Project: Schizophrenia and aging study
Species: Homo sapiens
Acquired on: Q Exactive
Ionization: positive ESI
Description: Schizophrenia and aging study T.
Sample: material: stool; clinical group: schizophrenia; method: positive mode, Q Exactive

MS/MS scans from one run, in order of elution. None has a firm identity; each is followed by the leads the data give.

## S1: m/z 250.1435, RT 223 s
57.0703 105 C4H9+
69.0701 164 C5H9+
85.0648 54 C5H9O+
86.0964 563 C5H12N+
91.0541 233 C7H7+
95.0854 63 C7H11+
119.0857 90 C9H11+
120.0809 991 C8H10N+
121.0844 88
132.1020 216 C6H14NO2+
134.0464 54
158.0600 232
166.0862 691 C9H12NO2+ (C5H8O lost)
167.0899 80
182.0497 999
183.0532 66
194.0500 128
204.1385 115 C13H18NO+ (CH2O2 lost)
-> Composition C14H20NO3+; not identified further. Likely class: Carboxylic acids and derivatives. Estimated probability 1.00.

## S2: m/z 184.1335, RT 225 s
59.0496 271 C3H7O+
69.0701 218 C5H9+
72.0810 253
83.0856 245 C6H11+
84.9597 999
95.0854 289 C7H11+ (C3H7NO2 lost)
97.0649 166 C6H9O+ (C4H9NO lost)
107.0855 164 C8H11+ (C2H7NO2 lost)
110.0601 238
110.0965 214
113.9638 168
114.9564 171
117.9798 201
123.1170 243 C9H15+ (CH3NO2 lost)
126.0914 187
138.0915 376
162.0072 241
184.1334 494 C10H18NO2+ (precursor)
-> Tentative composition C10H18NO2+. This spectrum alone may not be enough to confirm it. Estimated probability 0.53.

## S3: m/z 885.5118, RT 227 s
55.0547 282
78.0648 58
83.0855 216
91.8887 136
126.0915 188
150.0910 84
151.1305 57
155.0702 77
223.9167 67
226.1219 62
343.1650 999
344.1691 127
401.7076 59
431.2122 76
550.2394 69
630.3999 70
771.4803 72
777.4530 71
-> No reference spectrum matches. Formula: undetermined. By mass alone: 155.0702 C8H11O3+, 150.0910 C9H12NO+, 126.0915 C7H12NO+, 83.0855 C6H11+, 55.0547 C4H7+.

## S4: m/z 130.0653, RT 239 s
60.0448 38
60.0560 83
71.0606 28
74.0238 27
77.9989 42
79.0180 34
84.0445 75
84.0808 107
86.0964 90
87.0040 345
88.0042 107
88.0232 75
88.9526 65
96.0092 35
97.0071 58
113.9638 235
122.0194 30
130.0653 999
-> Tentative composition C9H8N+. This spectrum alone may not be enough to confirm it.

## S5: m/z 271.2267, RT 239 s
55.0547 365 C4H7+
67.0545 345 C5H7+
69.0702 999 C5H9+
81.0700 770 C6H9+
83.0856 750 C6H11+
95.0855 823 C7H11+
97.0649 336 C6H9O+
97.1012 795 C7H13+
107.0856 425 C8H11+
109.1013 569 C8H13+
111.1170 373 C8H15+
119.0857 318 C9H11+
121.1013 626 C9H13+
135.1171 602 C10H15+
147.1171 384 C11H15+
161.1324 356
217.1950 524 C16H25+ (3 H2O lost)
235.2052 461 C16H27O+ (2 H2O lost)
-> Composition C16H31O3+; not identified further. Likely class: Fatty Acyls. Estimated probability 1.00.

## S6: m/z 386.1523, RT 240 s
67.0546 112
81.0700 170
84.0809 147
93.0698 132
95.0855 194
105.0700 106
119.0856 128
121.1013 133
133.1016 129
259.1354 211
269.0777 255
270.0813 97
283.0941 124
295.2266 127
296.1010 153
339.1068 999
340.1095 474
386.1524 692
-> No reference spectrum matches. Formula: undetermined. By mass alone: 133.1016 C10H13+, 121.1013 C9H13+, 119.0856 C9H11+, 105.0700 C8H9+, 95.0855 C7H11+, 93.0698 C7H9+, 84.0809 C5H10N+, 81.0700 C6H9+, 67.0546 C5H7+.

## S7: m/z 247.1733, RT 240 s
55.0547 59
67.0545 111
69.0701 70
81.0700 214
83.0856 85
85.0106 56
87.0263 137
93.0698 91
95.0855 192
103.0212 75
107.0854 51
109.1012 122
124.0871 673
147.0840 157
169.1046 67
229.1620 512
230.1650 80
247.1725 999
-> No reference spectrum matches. Formula: undetermined. Losses from the precursor: H2O to 229.1620. By mass alone: 83.0856 C6H11+, 69.0701 C5H9+, 55.0547 C4H7+.

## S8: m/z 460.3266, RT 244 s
81.0336 999 C5H5O+
81.0700 394 C6H9+
95.0493 187 C6H7O+
95.0854 460 C7H11+
99.0805 324 C6H11O+
107.0858 280 C8H11+
109.1013 321 C8H13+
119.0859 220 C9H11+
121.1014 284 C9H13+
131.0859 196 C10H11+
133.1014 280 C10H13+
147.1172 214 C11H15+
149.0961 344 C10H13O+
162.1124 283 C7H16NO3+
165.0914 201 C10H13O2+
171.1172 238 C13H15+
259.1697 214
269.1899 433
-> Tentative composition C24H46NO7+. Estimated probability 0.83.
